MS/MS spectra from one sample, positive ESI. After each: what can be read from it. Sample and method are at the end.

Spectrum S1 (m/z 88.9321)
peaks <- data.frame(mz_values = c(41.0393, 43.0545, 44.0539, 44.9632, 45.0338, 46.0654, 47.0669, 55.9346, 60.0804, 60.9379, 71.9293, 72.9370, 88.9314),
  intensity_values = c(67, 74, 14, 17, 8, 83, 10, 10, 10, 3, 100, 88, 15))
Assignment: Reads as iron adduct ion (FeHO2+).

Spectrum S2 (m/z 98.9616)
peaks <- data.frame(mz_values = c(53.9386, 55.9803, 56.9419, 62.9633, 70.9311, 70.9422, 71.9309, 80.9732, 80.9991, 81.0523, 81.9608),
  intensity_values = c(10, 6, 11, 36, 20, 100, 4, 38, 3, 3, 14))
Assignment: Reads as inorganic or metal-containing ion.

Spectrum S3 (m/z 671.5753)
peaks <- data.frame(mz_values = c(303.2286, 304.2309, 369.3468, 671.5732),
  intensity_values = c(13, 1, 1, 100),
  ann = c("C18H32NaO2+", NA, NA, "precursor"))
Assignment: A weak lead: CE 18:2, C45H76O2, [M+Na]+.

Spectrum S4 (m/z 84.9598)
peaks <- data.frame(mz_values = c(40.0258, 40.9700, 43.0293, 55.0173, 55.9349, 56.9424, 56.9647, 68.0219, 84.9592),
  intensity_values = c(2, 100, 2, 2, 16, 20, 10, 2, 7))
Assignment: Reads as inorganic or metal-containing ion.

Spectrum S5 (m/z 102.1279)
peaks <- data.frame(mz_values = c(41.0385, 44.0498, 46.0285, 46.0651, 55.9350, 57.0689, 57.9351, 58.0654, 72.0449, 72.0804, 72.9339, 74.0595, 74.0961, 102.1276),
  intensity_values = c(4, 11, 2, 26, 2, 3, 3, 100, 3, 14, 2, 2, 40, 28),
  ann = c("C3H5+", "C2H6N+", NA, "C2H8N+", NA, NA, NA, "C3H8N+", NA, "C4H10N+", NA, NA, "C4H12N+", "precursor"))
Assignment: Likely Triethylamine, CCN(CC)CC (C6H15N, [M+H]+). Class: Organonitrogen compounds.
Possible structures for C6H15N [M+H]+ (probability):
- Triethylamine, CCN(CC)CC (0.80)
- none of these (0.20)

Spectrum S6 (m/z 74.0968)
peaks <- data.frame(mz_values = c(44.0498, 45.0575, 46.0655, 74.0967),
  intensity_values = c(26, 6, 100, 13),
  ann = c("C2H6N+", NA, "C2H8N+", "precursor"))
Assignment: The ion is C4H12N+. May be an in-source fragment.

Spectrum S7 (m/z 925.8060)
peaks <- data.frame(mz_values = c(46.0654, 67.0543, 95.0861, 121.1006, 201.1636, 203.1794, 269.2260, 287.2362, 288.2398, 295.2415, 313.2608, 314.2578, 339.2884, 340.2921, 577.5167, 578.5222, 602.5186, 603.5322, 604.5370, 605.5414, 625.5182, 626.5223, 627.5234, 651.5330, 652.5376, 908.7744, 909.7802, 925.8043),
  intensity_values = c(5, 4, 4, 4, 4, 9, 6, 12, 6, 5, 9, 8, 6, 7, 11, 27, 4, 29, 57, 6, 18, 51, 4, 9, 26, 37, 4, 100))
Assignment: The ion is C59H106NO6+. The selected precursor is its M+1 isotope peak.

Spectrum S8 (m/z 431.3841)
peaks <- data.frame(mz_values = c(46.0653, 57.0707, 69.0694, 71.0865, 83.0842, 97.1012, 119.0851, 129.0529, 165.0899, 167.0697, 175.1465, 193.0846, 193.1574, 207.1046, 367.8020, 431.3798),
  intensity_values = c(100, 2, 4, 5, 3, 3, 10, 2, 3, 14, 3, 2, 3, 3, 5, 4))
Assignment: Formula candidates: C24H51N2O4+ 0.14. Small ions: 119.0851 C9H11+, 46.0653 C2H8N+.

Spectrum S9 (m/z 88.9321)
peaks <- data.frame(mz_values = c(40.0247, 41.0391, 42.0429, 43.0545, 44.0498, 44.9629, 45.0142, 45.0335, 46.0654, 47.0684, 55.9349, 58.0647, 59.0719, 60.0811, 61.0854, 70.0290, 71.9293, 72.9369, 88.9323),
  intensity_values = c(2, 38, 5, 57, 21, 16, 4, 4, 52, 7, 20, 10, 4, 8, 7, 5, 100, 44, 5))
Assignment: Reads as iron adduct ion (FeHO2+).

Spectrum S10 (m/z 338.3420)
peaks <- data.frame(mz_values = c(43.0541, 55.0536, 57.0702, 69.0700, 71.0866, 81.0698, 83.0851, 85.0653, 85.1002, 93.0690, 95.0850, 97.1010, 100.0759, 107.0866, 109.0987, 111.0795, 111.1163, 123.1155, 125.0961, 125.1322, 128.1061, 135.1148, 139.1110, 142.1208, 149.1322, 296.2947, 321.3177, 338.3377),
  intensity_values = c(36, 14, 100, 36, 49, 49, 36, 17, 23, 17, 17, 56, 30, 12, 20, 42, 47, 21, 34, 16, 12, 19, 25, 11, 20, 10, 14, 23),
  ann = c("C3H7+", "C4H7+", "C4H9+", "C5H9+", NA, "C6H9+", "C6H11+", "C5H9O+", "C6H13+", "C7H9+", "C7H11+", "C7H13+", "C5H10NO+", NA, NA, "C7H11O+", "C8H15+", NA, "C8H13O+", "C9H17+", "C7H14NO+", NA, "C9H15O+", NA, "C11H17+", "C19H38NO+", NA, "precursor"))
Assignment: A weak lead: FA 22:1 amide, C22H43NO, [M+H]+.

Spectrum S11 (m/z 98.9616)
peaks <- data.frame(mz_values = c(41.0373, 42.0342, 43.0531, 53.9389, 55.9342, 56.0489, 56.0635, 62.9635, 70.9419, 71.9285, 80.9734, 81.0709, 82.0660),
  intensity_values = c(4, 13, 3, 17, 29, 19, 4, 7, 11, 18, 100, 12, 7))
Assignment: Reads as inorganic or metal-containing ion.

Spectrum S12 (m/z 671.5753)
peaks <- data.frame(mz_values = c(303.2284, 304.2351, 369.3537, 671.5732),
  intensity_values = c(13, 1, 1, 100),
  ann = c("C18H32NaO2+", NA, NA, "precursor"))
Assignment: A weak lead: CE 18:2, C45H76O2, [M+Na]+.

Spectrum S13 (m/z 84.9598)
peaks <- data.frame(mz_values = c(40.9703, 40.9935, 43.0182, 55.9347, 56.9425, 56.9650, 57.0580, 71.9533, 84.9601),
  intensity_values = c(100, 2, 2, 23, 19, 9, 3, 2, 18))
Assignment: Reads as inorganic or metal-containing ion.

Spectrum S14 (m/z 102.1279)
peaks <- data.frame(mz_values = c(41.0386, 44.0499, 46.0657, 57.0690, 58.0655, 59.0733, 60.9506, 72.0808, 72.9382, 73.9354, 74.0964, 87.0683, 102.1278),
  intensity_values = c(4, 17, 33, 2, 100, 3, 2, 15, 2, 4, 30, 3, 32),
  ann = c(NA, "C2H6N+", "C2H8N+", NA, "C3H8N+", NA, NA, "C4H10N+", NA, NA, "C4H12N+", NA, "precursor"))
Assignment: Likely Triethylamine, CCN(CC)CC (C6H15N, [M+H]+). Class: Organonitrogen compounds.
Possible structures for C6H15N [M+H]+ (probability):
- Triethylamine, CCN(CC)CC (0.80)
- none of these (0.20)

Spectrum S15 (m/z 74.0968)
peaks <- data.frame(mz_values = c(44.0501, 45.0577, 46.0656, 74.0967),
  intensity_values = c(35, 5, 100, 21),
  ann = c("C2H6N+", NA, "C2H8N+", "precursor"))
Assignment: The ion is C4H12N+. May be an in-source fragment.

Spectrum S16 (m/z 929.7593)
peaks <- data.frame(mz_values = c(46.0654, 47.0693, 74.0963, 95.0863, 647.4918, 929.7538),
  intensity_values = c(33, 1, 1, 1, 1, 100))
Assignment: The ion is C59H102NaO6+. This ion alone may not settle the call.

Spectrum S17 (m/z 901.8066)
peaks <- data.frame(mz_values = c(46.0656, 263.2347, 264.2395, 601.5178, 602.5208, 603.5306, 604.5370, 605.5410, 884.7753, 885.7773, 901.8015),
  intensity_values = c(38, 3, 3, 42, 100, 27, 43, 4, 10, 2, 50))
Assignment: Precursor loses NH3 to 884.7753. Small ions: 46.0656 C2H8N+.

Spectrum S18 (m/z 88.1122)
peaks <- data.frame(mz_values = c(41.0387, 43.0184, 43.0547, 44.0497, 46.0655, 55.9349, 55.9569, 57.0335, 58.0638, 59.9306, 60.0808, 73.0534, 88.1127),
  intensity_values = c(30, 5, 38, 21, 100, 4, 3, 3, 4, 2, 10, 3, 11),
  ann = c("C3H5+", NA, "C3H7+", "C2H6N+", "C2H8N+", NA, NA, NA, NA, NA, "C3H10N+", NA, "precursor"))
Assignment: C5H14N+; most likely C5H13N as [M+H]+. No structure assigned. Class: Organonitrogen compounds.
Possible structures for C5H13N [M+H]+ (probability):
- N-ethylpropan-1-amine, CCCNCC (0.16)
- N,N-dimethylpropan-1-amine, CCCN(C)C (0.08)
- N-ethylpropan-2-amine, CCNC(C)C (0.04)
- methanidyl-methyl-propan-2-ylazanium, [CH2-][NH+](C)C(C)C (0.03)
- none of these (0.69)

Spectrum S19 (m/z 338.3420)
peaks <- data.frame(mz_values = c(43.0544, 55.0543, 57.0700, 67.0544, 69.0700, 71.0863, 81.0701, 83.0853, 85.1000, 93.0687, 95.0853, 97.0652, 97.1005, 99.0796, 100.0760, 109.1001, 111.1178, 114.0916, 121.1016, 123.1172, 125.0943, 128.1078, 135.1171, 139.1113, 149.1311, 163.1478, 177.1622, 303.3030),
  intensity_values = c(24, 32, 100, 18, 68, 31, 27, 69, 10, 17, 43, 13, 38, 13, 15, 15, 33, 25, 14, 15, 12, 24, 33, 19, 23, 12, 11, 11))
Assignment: Formula candidates: C22H44NO+ 0.72. The first would be C22H43NO as [M+H]+. Assuming C22H44NO+: fragments: 303.3030 C22H39+, 163.1478 C12H19+, 139.1113 C9H15O+, 135.1171 C10H15+, 128.1078 C7H14NO+, 123.1172 C9H15+, 121.1016 C9H13+, 114.0916 C6H12NO+, 109.1001 C8H13+, 100.0760 C5H10NO+, 99.0796 C6H11O+, 97.1005 C7H13+, 97.0652 C6H9O+, 95.0853 C7H11+, 83.0853 C6H11+, 81.0701 C6H9+, 71.0863 C5H11+, 69.0700 C5H9+, 67.0544 C5H7+, 57.0700 C4H9+, 55.0543 C4H7+, 43.0544 C3H7+. Precursor loses H2O + NH3 to 303.3030.

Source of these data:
Organism: Homo sapiens
MS platform: 6545 Q-TOF LC/MS
Run details: dose: 50 uL injection
Title: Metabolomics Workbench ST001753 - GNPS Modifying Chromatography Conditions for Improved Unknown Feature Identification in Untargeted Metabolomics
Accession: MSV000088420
